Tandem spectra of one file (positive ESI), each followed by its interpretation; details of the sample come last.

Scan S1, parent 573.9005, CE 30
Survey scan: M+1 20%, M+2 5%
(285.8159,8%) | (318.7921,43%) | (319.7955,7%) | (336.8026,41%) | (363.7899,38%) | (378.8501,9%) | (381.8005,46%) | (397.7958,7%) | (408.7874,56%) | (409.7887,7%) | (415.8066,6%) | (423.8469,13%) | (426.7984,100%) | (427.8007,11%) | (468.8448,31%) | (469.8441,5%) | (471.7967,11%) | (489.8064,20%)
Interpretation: Likely inorganic or metal-containing ion. Retention 3556 s.

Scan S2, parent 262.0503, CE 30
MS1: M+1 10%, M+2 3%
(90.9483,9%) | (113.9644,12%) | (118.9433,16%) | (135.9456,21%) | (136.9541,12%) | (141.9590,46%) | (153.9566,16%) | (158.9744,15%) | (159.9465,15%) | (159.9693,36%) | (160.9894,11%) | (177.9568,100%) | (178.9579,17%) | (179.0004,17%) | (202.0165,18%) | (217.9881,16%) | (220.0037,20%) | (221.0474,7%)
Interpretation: Likely inorganic or metal-containing ion. Retention 3560 s.

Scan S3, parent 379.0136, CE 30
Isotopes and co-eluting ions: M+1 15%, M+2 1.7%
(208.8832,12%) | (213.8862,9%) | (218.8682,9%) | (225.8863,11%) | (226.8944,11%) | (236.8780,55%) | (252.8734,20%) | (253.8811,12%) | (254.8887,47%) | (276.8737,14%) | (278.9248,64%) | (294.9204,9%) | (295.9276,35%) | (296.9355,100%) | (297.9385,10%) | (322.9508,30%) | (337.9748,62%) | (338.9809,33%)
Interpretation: Likely inorganic or metal-containing ion. Retention 3562 s.

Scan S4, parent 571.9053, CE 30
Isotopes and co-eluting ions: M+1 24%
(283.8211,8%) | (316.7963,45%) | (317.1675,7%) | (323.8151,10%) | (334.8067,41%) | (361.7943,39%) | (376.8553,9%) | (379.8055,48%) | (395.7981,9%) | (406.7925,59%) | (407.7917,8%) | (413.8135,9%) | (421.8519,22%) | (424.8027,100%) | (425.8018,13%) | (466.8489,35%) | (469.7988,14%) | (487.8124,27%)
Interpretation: Likely inorganic or metal-containing ion. Retention 3562 s.

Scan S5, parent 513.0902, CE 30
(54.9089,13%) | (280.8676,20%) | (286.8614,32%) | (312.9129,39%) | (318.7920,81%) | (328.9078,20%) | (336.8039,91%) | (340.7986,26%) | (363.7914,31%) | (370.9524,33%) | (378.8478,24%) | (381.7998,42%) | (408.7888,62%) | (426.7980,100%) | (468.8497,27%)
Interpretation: Likely inorganic or metal-containing ion. The spectrum may be mixed. Retention 3563 s.

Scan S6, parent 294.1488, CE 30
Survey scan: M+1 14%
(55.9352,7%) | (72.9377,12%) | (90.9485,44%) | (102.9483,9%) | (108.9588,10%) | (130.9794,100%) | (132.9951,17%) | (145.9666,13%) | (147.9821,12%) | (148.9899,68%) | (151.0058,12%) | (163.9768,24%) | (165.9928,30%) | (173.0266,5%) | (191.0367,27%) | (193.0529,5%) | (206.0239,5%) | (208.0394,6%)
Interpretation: Probably not a sample metabolite as such: iron adduct ion, FeC12H30O4+. Retention 3565 s.

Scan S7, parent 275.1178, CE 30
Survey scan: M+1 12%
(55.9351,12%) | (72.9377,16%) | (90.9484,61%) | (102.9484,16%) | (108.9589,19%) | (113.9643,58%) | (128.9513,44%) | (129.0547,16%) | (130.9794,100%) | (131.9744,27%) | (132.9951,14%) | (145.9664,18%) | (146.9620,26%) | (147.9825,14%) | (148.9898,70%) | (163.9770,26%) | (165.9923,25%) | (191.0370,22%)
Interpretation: Probably not a sample metabolite as such: iron adduct ion, FeC11H25NO3+. Retention 3565 s.

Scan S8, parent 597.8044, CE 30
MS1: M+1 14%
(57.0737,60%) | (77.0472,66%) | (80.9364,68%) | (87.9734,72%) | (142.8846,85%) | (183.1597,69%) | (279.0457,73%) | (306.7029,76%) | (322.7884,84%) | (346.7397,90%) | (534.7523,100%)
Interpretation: Likely inorganic or metal-containing ion. Retention 3565 s.

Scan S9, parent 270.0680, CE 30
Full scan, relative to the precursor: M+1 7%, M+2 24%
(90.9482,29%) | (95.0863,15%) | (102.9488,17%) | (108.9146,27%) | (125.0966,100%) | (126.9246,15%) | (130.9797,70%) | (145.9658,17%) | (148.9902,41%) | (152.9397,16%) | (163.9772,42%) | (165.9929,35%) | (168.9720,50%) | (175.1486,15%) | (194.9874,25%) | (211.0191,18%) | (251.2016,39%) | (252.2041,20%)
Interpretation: No confident formula. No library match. Retention 3567 s.

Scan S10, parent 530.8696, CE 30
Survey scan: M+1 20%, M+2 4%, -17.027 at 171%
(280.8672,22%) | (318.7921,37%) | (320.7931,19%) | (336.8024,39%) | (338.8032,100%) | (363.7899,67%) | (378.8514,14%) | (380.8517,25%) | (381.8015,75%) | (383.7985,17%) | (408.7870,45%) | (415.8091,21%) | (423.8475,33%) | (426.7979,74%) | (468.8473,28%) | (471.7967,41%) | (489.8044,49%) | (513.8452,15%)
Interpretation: Likely inorganic or metal-containing ion. Retention 3570 s.

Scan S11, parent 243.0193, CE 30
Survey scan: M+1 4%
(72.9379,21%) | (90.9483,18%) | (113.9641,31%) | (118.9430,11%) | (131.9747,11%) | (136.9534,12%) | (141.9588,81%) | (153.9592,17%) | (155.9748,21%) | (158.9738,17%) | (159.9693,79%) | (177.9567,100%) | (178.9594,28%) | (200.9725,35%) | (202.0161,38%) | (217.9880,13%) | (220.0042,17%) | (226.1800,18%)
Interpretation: Likely inorganic or metal-containing ion. Retention 3570 s.

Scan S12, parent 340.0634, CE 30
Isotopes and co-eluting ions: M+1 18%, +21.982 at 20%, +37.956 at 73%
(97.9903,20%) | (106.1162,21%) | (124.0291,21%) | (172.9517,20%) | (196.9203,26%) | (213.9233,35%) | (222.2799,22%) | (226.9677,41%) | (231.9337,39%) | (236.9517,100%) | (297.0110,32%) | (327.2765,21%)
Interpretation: Likely inorganic or metal-containing ion. Retention 3572 s.

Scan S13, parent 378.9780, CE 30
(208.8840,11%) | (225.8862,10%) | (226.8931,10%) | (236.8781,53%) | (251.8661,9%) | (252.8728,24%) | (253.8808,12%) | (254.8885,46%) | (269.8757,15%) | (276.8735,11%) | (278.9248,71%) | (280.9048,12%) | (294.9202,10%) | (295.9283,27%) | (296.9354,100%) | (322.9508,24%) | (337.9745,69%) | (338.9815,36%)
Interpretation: Likely inorganic or metal-containing ion. The spectrum may be mixed. Retention 3572 s.

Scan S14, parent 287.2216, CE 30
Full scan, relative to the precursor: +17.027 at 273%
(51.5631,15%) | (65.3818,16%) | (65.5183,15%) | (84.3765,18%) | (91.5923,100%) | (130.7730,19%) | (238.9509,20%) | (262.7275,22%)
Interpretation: Composition C16H31O4+; not identified further. This scan alone may not settle the call. Much of the strong signal is not assigned to this ion. Retention 3574 s.

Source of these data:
Organism listed for the study: Reticulitermes speratus
Mass spectrometer: Q Exactive
Sample: organism: Reticulitermes speratus; tissue: Soldier midgut content; isolate: SMC_MT552
Repository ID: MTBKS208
